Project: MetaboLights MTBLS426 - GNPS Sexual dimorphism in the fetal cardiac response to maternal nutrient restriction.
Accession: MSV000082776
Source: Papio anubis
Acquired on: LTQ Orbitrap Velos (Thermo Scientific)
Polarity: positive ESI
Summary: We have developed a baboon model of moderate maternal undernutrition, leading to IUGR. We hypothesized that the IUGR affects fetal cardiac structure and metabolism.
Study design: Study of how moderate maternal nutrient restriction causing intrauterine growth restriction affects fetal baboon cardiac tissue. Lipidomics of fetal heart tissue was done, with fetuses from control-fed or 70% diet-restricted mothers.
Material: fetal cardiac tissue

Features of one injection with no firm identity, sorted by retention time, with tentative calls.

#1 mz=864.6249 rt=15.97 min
184.0733[23.4] [C9H12O4+•]; 177.1122[25.9] [C8H17O4+]; 175.0963[5.0] [C8H15O4+]; 133.0860[100.0] [C6H13O3+]; 131.0703[7.3] [C6H11O3+]
-> Likely formula C42H86O16 ([M+NH4]+, ion C42H90NO16+). (p = 0.81).
Possible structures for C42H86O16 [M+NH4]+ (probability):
  CCCCCCCCCCCCOCCOCCOCCOCCOCCOCCOCCOCCOCCOCCOCCOCCOCCOCCOCCO, p=0.45
  other, p=0.55

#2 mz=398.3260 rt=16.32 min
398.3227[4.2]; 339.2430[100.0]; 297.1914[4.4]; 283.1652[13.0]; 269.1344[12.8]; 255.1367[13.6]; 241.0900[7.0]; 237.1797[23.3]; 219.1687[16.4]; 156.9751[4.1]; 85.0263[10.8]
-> Ion formula probably C23H44NO4+.

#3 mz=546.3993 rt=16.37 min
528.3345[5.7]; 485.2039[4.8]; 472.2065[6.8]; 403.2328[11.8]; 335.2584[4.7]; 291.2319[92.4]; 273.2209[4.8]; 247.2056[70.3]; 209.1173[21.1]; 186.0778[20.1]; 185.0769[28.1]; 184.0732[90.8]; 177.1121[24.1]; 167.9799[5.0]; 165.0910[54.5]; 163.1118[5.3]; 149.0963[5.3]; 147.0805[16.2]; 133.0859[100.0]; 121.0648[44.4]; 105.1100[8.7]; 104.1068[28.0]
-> Small ions: 163.1118 C11H15O+, 149.0963 C10H13O+, 133.0859 C6H13O3+, 121.0648 C8H9O+, 104.1068 C5H14NO+.

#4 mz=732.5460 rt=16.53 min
184.0732[14.5] [C9H12O4+•]; 177.1122[14.3] [C8H17O4+]; 133.0859[100.0] [C6H13O3+]
-> [M+NH4]+ of C36H74O13; a weak lead is CCCCCCCCCCCCOCCOCCOCCOCCOCCOCCOCCOCCOCCOCCOCCOCCO or something close to it. (p = 0.56).
Possible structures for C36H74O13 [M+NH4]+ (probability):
  CCCCCCCCCCCCOCCOCCOCCOCCOCCOCCOCCOCCOCCOCCOCCOCCO, p=0.56
  other, p=0.44

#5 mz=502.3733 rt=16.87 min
485.3480[23.7] [C27H49O7+ loss of NH3]; 443.2556[22.2]; 361.2739[100.0]; 359.2067[65.1] [C18H31O7+]; 335.2575[6.3]; 330.2796[7.8]; 315.1806[6.1] [C16H27O6+]; 291.2321[46.9]; 271.1542[7.6] [C14H23O5+]; 269.2263[5.6] [C20H29+]; 247.2056[18.3] [C17H27O+]; 209.1174[19.9] [C12H17O3+]; 203.1796[10.7] [C15H23+]; 177.1122[19.2]; 165.0911[37.1] [C10H13O2+]; 147.0805[5.5] [C10H11O+]; 133.0860[58.3]; 121.0648[18.1] [C8H9O+]; 119.0855[4.2] [C9H11+]
-> Composition C27H52NO7+; not identified further. (p = 0.95)

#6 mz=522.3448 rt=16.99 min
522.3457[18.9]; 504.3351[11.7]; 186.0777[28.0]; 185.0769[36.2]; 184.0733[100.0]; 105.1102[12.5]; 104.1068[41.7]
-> Mass differences fit H2O to 504.3351. Small ions: 104.1068 C5H14NO+.

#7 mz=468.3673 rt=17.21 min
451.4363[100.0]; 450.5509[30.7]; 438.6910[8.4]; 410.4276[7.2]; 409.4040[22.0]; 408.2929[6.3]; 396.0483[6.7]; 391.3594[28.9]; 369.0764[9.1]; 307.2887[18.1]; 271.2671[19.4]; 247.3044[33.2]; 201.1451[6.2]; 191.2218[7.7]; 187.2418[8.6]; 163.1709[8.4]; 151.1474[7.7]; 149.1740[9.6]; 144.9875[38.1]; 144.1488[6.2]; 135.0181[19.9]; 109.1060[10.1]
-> Small ions: 151.1474 C11H19+, 144.1488 C7H18N3+.

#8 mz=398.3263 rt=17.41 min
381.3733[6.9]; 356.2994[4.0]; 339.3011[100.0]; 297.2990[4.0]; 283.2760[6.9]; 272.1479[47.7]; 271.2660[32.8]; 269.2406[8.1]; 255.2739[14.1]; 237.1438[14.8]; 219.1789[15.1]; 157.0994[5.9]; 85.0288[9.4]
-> Ion formula probably C23H44NO4+. Much of the strong signal is not assigned to this ion.

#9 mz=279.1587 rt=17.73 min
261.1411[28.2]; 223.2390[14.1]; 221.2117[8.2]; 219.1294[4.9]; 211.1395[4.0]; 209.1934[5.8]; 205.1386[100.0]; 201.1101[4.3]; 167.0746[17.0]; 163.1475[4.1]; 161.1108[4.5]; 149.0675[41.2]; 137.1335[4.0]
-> Composition C16H23O4+; not identified further. A better scan would help confirm this. Much of the strong signal is not assigned to this ion.

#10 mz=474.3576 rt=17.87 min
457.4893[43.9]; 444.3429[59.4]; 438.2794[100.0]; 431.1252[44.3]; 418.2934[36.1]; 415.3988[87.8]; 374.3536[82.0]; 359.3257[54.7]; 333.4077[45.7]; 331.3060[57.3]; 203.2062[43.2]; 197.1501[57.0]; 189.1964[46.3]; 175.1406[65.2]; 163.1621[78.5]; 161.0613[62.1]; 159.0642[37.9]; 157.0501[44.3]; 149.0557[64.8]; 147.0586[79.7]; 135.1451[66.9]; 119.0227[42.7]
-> Ion formula probably C29H48NO4+. Much of the strong signal is not assigned to this ion.

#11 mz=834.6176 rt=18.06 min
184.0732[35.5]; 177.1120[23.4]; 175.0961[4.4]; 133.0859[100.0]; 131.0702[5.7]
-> Small ions: 133.0859 C6H13O3+, 131.0702 C6H11O3+.

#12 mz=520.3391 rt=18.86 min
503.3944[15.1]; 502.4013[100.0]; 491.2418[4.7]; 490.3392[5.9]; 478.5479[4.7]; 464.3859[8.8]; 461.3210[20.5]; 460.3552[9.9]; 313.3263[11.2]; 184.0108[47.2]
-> Composition C26H51NO7P+; not identified further. A better scan would help confirm this. Much of the strong signal is not assigned to this ion.

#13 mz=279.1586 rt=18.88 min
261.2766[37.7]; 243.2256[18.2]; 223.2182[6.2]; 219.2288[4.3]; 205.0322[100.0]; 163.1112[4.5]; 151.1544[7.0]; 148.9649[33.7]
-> Composition C16H23O4+; not identified further. A better scan would help confirm this. Much of the strong signal is not assigned to this ion.

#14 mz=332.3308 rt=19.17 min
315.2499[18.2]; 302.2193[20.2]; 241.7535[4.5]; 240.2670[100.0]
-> Composition C23H42N+; not identified further.

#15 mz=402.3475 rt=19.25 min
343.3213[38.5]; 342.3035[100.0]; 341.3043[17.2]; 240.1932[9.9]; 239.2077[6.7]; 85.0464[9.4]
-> Ranked ion formulas (unconfirmed): C25H44N3O+ (score 0.45, explains 55%).

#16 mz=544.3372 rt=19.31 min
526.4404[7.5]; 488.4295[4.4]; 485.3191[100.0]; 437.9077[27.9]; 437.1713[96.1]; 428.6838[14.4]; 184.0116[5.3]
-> Composition C26H52NNaO7P+; not identified further. A better scan would help confirm this. Much of the strong signal is not assigned to this ion.

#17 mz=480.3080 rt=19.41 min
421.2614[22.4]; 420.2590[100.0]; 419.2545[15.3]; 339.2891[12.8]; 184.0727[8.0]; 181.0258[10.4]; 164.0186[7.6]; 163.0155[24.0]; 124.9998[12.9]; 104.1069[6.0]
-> Ion formula probably C23H47NO7P+. A better scan would help confirm this.

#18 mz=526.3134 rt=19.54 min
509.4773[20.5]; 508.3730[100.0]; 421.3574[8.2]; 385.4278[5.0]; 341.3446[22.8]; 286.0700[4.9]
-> Composition C24H49NO9P+; not identified further. A better scan would help confirm this. Much of the strong signal is not assigned to this ion.

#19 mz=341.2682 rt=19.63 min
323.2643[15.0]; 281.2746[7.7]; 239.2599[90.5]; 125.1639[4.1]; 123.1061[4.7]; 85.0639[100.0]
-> Ion formula probably C20H37O4+.

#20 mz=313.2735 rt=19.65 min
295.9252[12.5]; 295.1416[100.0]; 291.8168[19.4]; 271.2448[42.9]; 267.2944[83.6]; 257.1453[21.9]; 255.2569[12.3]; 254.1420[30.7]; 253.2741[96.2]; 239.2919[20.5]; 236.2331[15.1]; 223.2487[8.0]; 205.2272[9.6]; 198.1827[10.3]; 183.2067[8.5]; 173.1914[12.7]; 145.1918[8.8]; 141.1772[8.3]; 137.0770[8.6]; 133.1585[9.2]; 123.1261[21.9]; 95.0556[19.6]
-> Ion formula probably C19H37O3+. A better scan would help confirm this. Much of the strong signal is not assigned to this ion.

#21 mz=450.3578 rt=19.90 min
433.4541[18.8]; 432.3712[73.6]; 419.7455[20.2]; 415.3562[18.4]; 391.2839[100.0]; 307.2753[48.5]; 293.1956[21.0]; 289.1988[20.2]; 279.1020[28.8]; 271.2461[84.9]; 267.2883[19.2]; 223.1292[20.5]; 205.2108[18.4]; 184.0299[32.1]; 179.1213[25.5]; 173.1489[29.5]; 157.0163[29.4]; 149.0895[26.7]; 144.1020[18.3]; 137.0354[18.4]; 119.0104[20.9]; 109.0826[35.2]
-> Ion formula probably C27H48NO4+. Much of the strong signal is not assigned to this ion.

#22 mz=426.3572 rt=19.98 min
367.3589[100.0] [C24H47O2+ loss of CHNO2]; 366.3379[9.4] [C23H44NO2+ loss of C2H4O2]; 311.3631[20.2]; 297.2304[21.6]; 283.2633[23.4] [C18H35O2+]; 269.2661[16.2]; 265.2558[26.4]; 255.1740[15.7]; 247.2050[15.4]; 241.1367[11.9]; 227.1988[6.4]; 157.0013[5.5]
-> Ion formula probably C25H48NO4+. (p = 0.70)
